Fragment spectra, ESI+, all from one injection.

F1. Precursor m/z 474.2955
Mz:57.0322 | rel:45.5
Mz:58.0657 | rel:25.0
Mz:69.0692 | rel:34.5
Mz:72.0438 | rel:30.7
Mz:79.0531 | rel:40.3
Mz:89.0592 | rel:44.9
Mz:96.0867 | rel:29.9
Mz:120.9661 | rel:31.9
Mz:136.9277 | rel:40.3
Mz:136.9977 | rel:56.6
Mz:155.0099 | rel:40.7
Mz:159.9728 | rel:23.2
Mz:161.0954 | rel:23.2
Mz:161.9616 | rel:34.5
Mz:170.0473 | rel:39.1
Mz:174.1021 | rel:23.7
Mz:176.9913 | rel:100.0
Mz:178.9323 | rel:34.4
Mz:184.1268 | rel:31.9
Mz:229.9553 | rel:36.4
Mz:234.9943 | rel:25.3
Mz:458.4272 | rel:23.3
Tentative composition C22H46NNaO6P+. This scan alone may not settle the call. Retention time: 239 s.

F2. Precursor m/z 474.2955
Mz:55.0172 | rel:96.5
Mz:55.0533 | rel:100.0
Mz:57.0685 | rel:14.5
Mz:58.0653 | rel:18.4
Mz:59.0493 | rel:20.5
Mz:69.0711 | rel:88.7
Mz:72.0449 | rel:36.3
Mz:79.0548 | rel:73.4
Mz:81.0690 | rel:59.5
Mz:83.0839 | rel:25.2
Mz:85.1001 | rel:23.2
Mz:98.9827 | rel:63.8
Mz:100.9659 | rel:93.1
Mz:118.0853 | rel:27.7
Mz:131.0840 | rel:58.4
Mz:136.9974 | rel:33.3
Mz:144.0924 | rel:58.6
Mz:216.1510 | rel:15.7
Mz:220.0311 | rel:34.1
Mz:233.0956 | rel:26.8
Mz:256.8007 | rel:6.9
The ion is C22H46NNaO6P+. This scan alone may not settle the call. Retention time: 239 s.
Peaks: 55.0172 C3H3O+; 55.0533 C4H7+; 58.0653 C3H8N+; 59.0493 C3H7O+; 72.0449 C3H6NO+; 79.0548 C6H7+; 81.0690 C6H9+; 118.0853 C5H12NO2+; 136.9974 CH7NaO4P+; 144.0924 C11H12+•

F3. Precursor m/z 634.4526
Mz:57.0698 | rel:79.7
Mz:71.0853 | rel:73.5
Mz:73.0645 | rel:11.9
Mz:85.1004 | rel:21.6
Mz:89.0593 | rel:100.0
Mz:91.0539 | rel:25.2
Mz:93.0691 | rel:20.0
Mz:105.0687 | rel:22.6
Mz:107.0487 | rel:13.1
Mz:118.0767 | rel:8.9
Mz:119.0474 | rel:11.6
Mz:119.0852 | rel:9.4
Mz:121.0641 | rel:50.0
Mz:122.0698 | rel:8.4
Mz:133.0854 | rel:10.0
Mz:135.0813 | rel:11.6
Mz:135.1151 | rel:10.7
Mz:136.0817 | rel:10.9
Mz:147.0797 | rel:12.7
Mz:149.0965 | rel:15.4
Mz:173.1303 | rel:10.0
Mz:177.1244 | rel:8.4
[M+NH4]+ of C33H60O10, probably Nonoxynol-9, CCCCCCCCCc1ccc(OCCOCCOCCOCCOCCOCCOCCOCCOCCO)cc1. Retention time: 260 s.
Possible structures for C33H60O10 [M+NH4]+ (probability): 0.77 Nonoxynol-9, CCCCCCCCCc1ccc(OCCOCCOCCOCCOCCOCCOCCOCCOCCO)cc1; 0.06 CCCCCCCCCc1ccccc1OCCOCCOCCOCCOCCOCCOCCOCCOCCO; 0.03 CCC(C)CC(C)(CC)c1ccc(OCCOCCOCCOCCOCCOCCOCCOCCOCCO)cc1; 0.14 not listed
Peaks: 57.0698 C4H9+ from *CCCC; 71.0853 C5H11+ from *CCCCC; 73.0645 C4H9O+; 85.1004 C6H13+ from *CCCCCC; 89.0593 C4H9O2+ from *CCOCCO; 91.0539 C7H7+ benzyl/tropylium; 93.0691 C7H9+; 107.0487 C7H7O+ hydroxybenzyl; 119.0852 C9H11+; 121.0641 C8H9O+; 133.0854 C6H13O3+ from *CCOCCOCCO; 135.0813 C9H11O+; 147.0797 C10H11O+; 149.0965 C10H13O+

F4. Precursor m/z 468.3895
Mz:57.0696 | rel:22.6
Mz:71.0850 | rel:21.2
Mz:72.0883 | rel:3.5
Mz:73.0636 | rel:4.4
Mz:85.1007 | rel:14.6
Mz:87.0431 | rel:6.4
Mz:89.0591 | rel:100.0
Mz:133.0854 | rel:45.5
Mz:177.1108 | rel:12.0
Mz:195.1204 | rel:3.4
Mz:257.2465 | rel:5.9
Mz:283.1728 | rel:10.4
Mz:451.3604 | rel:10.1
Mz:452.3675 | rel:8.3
[M+NH4]+ of C24H50O7; a weak lead is Hexaethylene glycol monododecyl ether, CCCCCCCCCCCCOCCOCCOCCOCCOCCOCCO or something close to it. Likely class: Organooxygen compounds. Retention time: 286 s.
Possible structures for C24H50O7 [M+NH4]+ (probability): 0.55 Hexaethylene glycol monododecyl ether, CCCCCCCCCCCCOCCOCCOCCOCCOCCOCCO; 0.45 not listed
Peaks: 57.0696 C4H9+; 71.0850 C5H11+; 85.1007 C6H13+; 87.0431 C4H7O2+; 257.2465 C16H33O2+; 451.3604 C24H51O7+ loss of NH3

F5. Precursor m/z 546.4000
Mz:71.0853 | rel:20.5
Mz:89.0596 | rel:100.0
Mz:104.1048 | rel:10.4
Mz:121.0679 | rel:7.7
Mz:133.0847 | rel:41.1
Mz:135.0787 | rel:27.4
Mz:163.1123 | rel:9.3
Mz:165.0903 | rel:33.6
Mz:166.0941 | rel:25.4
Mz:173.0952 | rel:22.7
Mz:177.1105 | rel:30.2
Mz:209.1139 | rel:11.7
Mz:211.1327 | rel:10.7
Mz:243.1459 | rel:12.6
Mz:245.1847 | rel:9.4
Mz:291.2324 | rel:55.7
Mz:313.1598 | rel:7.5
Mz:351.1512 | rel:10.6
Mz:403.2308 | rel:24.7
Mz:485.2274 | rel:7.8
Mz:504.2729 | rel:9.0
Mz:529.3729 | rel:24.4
Ion C29H56NO8+, likely [M+NH4]+ of C29H52O8; structure open. Likely class: Phenol ethers. Retention time: 284 s.
Possible structures for C29H52O8 [M+NH4]+ (probability): 0.38 CCCCCCCCCc1ccc(OCCOCCOCCOCCOCCOCCOCCO)cc1; 0.62 not listed
Peaks: 71.0853 C5H11+; 163.1123 C11H15O+; 165.0903 C10H13O2+; 173.0952 C12H13O+; 211.1327 C12H19O3+; 291.2324 C19H31O2+; 403.2308 C20H35O8+ loss of C9H21N; 529.3729 C29H53O8+ loss of NH3

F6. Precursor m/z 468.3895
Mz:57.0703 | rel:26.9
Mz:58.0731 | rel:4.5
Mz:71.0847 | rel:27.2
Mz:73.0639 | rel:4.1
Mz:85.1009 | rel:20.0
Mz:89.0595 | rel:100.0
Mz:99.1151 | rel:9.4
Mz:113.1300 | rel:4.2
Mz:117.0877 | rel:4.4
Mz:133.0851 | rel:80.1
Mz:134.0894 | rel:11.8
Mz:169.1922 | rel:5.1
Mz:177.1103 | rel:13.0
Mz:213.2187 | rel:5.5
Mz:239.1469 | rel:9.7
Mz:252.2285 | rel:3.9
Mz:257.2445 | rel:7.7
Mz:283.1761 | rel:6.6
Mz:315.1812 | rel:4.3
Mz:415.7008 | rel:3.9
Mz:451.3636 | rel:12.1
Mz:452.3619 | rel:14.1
[M+NH4]+ of C24H50O7; a weak lead is Hexaethylene glycol monododecyl ether, CCCCCCCCCCCCOCCOCCOCCOCCOCCOCCO or something close to it. Likely class: Organooxygen compounds. Retention time: 286 s.
Possible structures for C24H50O7 [M+NH4]+ (probability): 0.54 Hexaethylene glycol monododecyl ether, CCCCCCCCCCCCOCCOCCOCCOCCOCCOCCO; 0.46 not listed
Peaks: 57.0703 C4H9+; 71.0847 C5H11+; 73.0639 C4H9O+; 85.1009 C6H13+; 283.1761 C12H27O7+ loss of C12H27N; 451.3636 C24H51O7+ loss of NH3

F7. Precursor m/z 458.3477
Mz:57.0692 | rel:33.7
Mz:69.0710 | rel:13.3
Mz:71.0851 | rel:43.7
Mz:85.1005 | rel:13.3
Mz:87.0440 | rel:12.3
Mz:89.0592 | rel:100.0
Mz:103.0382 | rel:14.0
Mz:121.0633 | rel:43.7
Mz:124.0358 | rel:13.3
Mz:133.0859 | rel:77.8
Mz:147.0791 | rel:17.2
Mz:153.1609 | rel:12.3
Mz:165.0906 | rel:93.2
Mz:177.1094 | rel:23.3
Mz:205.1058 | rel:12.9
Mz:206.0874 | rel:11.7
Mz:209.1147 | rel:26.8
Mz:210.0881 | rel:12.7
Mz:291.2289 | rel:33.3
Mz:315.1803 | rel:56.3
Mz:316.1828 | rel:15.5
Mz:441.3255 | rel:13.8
[M+NH4]+ of C25H44O6; a weak lead is CCCCCCCCCc1ccc(OCCOCCOCCOCCOCCO)cc1 or something close to it. Likely class: Benzene and substituted derivatives. Retention time: 288 s.
Possible structures for C25H44O6 [M+NH4]+ (probability): 0.28 CCCCCCC(C)(C)c1ccc(OCCOCCOCCOCCOCCO)cc1; 0.14 CCCCCCCCCc1ccc(OCCOCCOCCOCCOCCO)cc1; 0.58 not listed
Peaks: 57.0692 C4H9+; 71.0851 C5H11+; 85.1005 C6H13+; 87.0440 C4H7O2+; 103.0382 C4H7O3+; 165.0906 C10H13O2+; 205.1058 C9H17O5+; 210.0881 C11H14O4+•; 315.1803 C16H27O6+ loss of C9H21N

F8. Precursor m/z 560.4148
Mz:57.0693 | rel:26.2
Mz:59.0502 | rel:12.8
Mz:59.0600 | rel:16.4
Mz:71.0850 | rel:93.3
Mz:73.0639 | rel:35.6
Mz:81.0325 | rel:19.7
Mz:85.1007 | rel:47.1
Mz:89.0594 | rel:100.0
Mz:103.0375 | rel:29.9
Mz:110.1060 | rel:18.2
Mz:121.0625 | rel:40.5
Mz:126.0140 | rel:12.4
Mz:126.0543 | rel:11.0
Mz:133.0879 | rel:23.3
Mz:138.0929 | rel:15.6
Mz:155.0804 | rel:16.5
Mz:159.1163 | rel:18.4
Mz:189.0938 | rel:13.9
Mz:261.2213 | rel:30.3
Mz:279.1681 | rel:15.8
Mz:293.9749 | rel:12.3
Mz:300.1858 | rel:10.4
Tentative composition C30H58NO8+. Retention time: 287 s.
Peaks: 57.0693 C4H9+; 71.0850 C5H11+; 73.0639 C4H9O+; 81.0325 C5H5O+; 85.1007 C6H13+; 159.1163 C12H15+; 261.2213 C18H29O+; 300.1858 C23H24+•

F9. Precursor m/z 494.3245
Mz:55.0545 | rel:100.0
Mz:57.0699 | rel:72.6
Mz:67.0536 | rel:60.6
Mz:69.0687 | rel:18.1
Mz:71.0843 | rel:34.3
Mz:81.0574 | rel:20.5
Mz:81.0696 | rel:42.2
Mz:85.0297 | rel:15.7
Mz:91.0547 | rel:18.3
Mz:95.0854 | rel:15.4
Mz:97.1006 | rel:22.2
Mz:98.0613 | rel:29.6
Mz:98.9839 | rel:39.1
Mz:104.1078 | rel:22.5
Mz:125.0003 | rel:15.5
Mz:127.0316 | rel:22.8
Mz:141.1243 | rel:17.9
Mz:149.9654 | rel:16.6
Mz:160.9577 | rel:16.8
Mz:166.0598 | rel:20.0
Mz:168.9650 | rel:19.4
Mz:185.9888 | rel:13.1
Tentative composition C24H49NO7P+. Retention time: 242 s.
Peaks: 55.0545 C4H7+; 57.0699 C4H9+; 67.0536 C5H7+; 81.0696 C6H9+; 91.0547 C7H7+; 95.0854 C7H11+; 97.1006 C7H13+; 98.9839 H4O4P+; 104.1078 C5H14NO+; 125.0003 C2H6O4P+

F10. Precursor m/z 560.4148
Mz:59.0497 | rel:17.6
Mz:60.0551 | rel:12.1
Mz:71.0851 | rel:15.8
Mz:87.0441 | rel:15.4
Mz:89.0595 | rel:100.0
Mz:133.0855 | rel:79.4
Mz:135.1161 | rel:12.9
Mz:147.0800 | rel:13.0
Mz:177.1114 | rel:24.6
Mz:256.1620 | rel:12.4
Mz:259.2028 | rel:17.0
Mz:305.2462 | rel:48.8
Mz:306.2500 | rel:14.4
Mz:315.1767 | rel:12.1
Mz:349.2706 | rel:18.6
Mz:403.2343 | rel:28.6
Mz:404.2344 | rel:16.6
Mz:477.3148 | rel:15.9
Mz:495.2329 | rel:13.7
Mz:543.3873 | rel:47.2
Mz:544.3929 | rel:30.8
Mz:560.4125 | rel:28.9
Tentative composition C30H58NO8+. Retention time: 287 s.
Peaks: 59.0497 C3H7O+; 71.0851 C5H11+; 87.0441 C4H7O2+; 135.1161 C10H15+; 147.0800 C10H11O+; 305.2462 C20H33O2+; 403.2343 C20H35O8+ loss of C10H23N; 543.3873 C30H55O8+ loss of NH3; 560.4125 C30H58NO8+ (precursor)

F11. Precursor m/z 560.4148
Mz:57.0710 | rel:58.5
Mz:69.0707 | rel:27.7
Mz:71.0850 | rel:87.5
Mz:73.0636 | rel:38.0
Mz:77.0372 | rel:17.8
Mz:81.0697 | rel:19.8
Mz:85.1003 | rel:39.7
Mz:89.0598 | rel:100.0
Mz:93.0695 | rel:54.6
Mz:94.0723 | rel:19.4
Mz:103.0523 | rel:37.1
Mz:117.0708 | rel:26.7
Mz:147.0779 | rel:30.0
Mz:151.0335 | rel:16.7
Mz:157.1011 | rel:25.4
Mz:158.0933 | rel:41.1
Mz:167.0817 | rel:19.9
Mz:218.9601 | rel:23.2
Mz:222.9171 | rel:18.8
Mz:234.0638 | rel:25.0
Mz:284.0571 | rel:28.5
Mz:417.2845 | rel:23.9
Ion C30H58NO8+, likely [M+NH4]+ of C30H54O8; structure open. This scan alone may not settle the call. Retention time: 287 s.
Peaks: 69.0707 C5H9+; 71.0850 C5H11+; 81.0697 C6H9+; 85.1003 C6H13+; 93.0695 C7H9+; 117.0708 C9H9+; 157.1011 C12H13+; 417.2845 C22H41O7+ loss of C8H17NO

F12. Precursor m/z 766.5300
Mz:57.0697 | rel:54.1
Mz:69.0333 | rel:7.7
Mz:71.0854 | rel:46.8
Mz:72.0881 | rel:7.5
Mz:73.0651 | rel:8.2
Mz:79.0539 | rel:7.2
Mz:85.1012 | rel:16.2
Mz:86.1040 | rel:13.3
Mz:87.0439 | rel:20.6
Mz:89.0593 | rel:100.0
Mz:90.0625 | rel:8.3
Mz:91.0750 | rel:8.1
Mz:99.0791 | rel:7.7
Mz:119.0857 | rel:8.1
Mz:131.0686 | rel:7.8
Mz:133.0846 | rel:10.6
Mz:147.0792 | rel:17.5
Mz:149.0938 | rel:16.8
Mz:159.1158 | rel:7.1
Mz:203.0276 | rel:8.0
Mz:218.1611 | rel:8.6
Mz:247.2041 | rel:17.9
Tentative composition C39H76NO13+. Retention time: 242 s.
Possible structures for C39H72O13 [M+NH4]+ (probability): 0.29 CCCCCCCCCc1ccc(OCCOCCOCCOCCOCCOCCOCCOCCOCCOCCOCCOCCO)cc1; 0.71 not listed
Peaks: 57.0697 C4H9+; 69.0333 C4H5O+; 71.0854 C5H11+; 73.0651 C4H9O+; 79.0539 C6H7+; 85.1012 C6H13+; 87.0439 C4H7O2+; 89.0593 C4H9O2+; 91.0750 C4H11O2+; 119.0857 C9H11+; 159.1158 C12H15+; 247.2041 C17H27O+

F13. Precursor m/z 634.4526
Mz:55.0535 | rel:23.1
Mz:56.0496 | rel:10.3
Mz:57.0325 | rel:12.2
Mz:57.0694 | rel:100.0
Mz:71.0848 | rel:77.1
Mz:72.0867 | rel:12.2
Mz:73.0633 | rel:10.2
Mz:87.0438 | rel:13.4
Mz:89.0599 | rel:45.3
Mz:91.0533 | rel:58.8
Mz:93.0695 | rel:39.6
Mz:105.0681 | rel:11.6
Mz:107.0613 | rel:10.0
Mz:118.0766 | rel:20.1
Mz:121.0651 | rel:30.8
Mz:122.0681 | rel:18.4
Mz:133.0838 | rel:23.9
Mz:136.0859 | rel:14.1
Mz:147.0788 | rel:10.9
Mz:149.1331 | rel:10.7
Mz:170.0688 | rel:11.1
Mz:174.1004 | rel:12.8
[M+NH4]+ of C33H60O10; a weak lead is Nonoxynol-9, CCCCCCCCCc1ccc(OCCOCCOCCOCCOCCOCCOCCOCCOCCO)cc1 or something close to it. Retention time: 241 s.
Possible structures for C33H60O10 [M+NH4]+ (probability): 0.34 Nonoxynol-9, CCCCCCCCCc1ccc(OCCOCCOCCOCCOCCOCCOCCOCCOCCO)cc1; 0.66 not listed
Peaks: 55.0535 C4H7+; 57.0325 C3H5O+; 57.0694 C4H9+; 71.0848 C5H11+; 87.0438 C4H7O2+; 89.0599 C4H9O2+; 91.0533 C7H7+; 93.0695 C7H9+; 121.0651 C8H9O+; 149.1331 C11H17+

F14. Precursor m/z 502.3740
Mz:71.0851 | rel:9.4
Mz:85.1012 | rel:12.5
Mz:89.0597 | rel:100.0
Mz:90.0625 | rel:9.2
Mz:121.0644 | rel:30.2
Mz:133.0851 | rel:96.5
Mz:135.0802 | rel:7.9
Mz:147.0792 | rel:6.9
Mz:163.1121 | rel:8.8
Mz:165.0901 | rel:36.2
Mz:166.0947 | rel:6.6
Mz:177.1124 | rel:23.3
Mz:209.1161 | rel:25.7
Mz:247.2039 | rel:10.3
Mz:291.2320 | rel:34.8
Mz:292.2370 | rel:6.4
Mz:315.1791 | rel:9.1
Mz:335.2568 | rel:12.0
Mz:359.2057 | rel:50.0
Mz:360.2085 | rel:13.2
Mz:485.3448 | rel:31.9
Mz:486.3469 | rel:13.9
[M+NH4]+ of C27H48O7; a weak lead is CCCCCCCCCc1ccc(OCCOCCOCCOCCOCCOCCO)cc1 or something close to it. Likely class: Benzene and substituted derivatives. Retention time: 284 s.
Possible structures for C27H48O7 [M+NH4]+ (probability): 0.21 CCCCCCC(C)(C)c1ccc(OCCOCCOCCOCCOCCOCCO)cc1; 0.14 CCCCCCCCCc1ccc(OCCOCCOCCOCCOCCOCCO)cc1; 0.65 not listed
Peaks: 71.0851 C5H11+; 85.1012 C6H13+; 121.0644 C8H9O+; 135.0802 C9H11O+; 163.1121 C11H15O+; 165.0901 C10H13O2+; 209.1161 C12H17O3+; 315.1791 C16H27O6+ loss of C11H25NO; 359.2057 C18H31O7+ loss of C9H21N; 485.3448 C27H49O7+ loss of NH3

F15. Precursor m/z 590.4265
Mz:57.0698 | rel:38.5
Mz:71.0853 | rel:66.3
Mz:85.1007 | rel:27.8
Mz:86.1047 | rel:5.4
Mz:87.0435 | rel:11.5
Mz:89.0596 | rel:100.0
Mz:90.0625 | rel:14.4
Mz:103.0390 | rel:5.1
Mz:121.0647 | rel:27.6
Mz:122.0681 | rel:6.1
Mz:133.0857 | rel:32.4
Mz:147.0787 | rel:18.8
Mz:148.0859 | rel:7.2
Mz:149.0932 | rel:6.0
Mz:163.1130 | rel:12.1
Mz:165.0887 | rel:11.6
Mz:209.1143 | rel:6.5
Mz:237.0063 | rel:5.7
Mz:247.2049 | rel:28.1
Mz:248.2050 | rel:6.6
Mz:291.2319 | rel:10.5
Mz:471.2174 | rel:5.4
[M+NH4]+ of C31H56O9; a weak lead is CCCCCCCCCc1ccc(OCCOCCOCCOCCOCCOCCOCCOCCO)cc1 or something close to it. Likely class: Phenol ethers. Retention time: 246 s.
Possible structures for C31H56O9 [M+NH4]+ (probability): 0.42 CCCCCCCCCc1ccc(OCCOCCOCCOCCOCCOCCOCCOCCO)cc1; 0.07 CCCCCCC(C)(C)c1ccc(OCCOCCOCCOCCOCCOCCOCCOCCO)cc1; 0.03 CCC(C)CCC(CC)c1ccc(OCCOCCOCCOCCOCCOCCOCCOCCO)cc1; 0.48 not listed
Peaks: 57.0698 C4H9+; 71.0853 C5H11+; 85.1007 C6H13+; 87.0435 C4H7O2+; 103.0390 C4H7O3+; 121.0647 C8H9O+; 247.2049 C17H27O+; 291.2319 C19H31O2+

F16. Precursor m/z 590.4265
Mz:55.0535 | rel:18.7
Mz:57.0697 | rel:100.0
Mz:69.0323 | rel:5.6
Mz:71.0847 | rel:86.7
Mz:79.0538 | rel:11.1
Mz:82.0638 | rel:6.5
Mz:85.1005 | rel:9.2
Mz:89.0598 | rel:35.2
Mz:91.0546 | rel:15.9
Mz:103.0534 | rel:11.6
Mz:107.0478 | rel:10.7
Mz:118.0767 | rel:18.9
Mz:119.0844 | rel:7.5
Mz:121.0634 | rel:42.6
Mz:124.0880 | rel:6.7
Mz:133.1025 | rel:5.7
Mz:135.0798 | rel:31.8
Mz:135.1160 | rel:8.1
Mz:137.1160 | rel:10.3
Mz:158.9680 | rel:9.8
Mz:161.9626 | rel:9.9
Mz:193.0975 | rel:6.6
Tentatively CCCCCCCCCc1ccc(OCCOCCOCCOCCOCCOCCOCCOCCO)cc1 (C31H56O9, [M+NH4]+). This scan alone may not settle the call. Retention time: 244 s.
Possible structures for C31H56O9 [M+NH4]+ (probability): 0.64 CCCCCCCCCc1ccc(OCCOCCOCCOCCOCCOCCOCCOCCO)cc1; 0.36 not listed
Peaks: 55.0535 C4H7+; 57.0697 C4H9+; 71.0847 C5H11+; 79.0538 C6H7+; 85.1005 C6H13+; 91.0546 C7H7+; 103.0534 C8H7+; 118.0767 C9H10+•; 135.0798 C9H11O+; 135.1160 C10H15+

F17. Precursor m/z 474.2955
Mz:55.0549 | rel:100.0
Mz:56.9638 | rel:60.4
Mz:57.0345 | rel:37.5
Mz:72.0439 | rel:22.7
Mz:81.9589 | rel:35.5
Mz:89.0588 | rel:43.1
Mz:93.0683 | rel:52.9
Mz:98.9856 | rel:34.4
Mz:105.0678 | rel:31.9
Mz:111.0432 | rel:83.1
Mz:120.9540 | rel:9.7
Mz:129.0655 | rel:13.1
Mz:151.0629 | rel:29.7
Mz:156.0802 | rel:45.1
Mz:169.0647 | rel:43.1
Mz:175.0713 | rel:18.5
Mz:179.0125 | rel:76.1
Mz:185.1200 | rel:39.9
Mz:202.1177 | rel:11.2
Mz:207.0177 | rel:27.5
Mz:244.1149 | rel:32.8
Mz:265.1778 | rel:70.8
The ion is C22H46NNaO6P+. This scan alone may not settle the call. Retention time: 238 s.
Peaks: 55.0549 C4H7+; 57.0345 C3H5O+; 72.0439 C3H6NO+; 111.0432 C6H7O2+; 151.0629 C8H9NO2+•; 156.0802 C11H10N+; 169.0647 C12H9O+; 185.1200 C13H15N+•; 265.1778 C14H26NaO3+

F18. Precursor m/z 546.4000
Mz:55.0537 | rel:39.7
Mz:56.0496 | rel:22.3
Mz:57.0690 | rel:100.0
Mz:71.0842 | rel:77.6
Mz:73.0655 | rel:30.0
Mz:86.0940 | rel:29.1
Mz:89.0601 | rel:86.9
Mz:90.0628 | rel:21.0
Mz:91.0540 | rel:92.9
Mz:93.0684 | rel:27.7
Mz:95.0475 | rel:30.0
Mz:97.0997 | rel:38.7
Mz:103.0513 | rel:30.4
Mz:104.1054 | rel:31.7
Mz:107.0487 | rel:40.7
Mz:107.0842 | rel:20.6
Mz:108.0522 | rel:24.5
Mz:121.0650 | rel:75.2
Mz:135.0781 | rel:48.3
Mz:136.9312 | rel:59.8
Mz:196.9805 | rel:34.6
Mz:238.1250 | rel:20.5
Tentative composition C29H56NO8+. Retention time: 283 s.

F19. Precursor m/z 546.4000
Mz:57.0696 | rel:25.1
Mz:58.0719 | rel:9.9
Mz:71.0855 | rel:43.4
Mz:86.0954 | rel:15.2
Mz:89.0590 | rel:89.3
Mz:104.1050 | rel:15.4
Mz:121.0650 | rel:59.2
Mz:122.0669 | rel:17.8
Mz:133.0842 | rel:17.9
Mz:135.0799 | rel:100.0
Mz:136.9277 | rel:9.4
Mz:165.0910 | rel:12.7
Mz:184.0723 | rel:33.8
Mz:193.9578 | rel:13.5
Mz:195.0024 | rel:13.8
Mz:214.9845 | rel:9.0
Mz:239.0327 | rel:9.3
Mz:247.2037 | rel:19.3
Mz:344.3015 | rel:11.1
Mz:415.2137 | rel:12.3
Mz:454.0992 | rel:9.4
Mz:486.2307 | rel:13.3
By mass alone: 121.0650 C8H9O+, 89.0590 C4H9O2+, 71.0855 C5H11+, 57.0696 C4H9+. Possible markers: 89.0590 (polyethylene glycol unit). Retention time: 283 s.

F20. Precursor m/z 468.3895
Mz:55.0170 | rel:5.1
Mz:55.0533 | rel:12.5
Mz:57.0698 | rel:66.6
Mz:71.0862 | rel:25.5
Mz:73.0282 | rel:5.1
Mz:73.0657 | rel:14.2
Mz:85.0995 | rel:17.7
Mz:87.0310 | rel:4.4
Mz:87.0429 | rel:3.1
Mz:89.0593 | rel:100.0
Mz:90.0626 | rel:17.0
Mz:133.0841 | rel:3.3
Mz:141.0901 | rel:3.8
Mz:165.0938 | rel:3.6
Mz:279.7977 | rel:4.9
Ion C24H54NO7+, likely [M+NH4]+ of C24H50O7; structure open. Likely class: Organooxygen compounds. Retention time: 288 s.
Possible structures for C24H50O7 [M+NH4]+ (probability): 0.54 Hexaethylene glycol monododecyl ether, CCCCCCCCCCCCOCCOCCOCCOCCOCCOCCO; 0.46 not listed
Peaks: 55.0170 C3H3O+; 55.0533 C4H7+; 57.0698 C4H9+; 71.0862 C5H11+; 73.0282 C3H5O2+; 73.0657 C4H9O+

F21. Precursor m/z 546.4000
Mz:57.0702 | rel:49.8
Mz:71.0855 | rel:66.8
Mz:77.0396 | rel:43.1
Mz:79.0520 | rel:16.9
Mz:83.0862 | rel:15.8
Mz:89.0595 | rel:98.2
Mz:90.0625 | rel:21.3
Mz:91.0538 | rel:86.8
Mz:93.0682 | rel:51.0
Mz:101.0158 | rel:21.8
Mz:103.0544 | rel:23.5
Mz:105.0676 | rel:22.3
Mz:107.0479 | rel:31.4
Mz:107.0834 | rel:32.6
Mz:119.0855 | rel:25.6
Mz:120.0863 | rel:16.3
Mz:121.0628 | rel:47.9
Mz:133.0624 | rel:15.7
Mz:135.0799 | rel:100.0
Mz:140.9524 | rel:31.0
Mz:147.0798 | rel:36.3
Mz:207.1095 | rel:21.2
Tentative composition C29H56NO8+. Retention time: 282 s.
Peaks: 57.0702 C4H9+; 71.0855 C5H11+; 83.0862 C6H11+; 91.0538 C7H7+; 103.0544 C8H7+; 119.0855 C9H11+; 135.0799 C9H11O+; 147.0798 C10H11O+

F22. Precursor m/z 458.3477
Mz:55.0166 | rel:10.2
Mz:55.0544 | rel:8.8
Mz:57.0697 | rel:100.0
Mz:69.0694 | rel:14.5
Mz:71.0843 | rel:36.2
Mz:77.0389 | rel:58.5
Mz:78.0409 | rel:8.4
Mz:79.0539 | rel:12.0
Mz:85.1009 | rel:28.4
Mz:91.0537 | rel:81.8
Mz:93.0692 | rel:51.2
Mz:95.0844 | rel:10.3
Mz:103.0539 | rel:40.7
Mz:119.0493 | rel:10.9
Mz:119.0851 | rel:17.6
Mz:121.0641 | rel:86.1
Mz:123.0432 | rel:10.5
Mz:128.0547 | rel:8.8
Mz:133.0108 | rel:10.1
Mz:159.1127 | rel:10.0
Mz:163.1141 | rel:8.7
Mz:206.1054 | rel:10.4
Tentative composition C25H48NO6+. This scan alone may not settle the call. Retention time: 285 s.
Peaks: 55.0544 C4H7+; 57.0697 C4H9+; 69.0694 C5H9+; 77.0389 C6H5+; 79.0539 C6H7+; 85.1009 C6H13+; 91.0537 C7H7+; 93.0692 C7H9+; 103.0539 C8H7+; 119.0493 C8H7O+; 119.0851 C9H11+; 121.0641 C8H9O+; 123.0432 C7H7O2+

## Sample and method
Sample origin: Tunicata
MS platform: 6545 Q-TOF LC/MS
Preparation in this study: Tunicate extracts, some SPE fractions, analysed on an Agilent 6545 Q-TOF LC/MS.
Material: tunicate
Method: Agilent 6545 Q-TOF LC/MS
Study: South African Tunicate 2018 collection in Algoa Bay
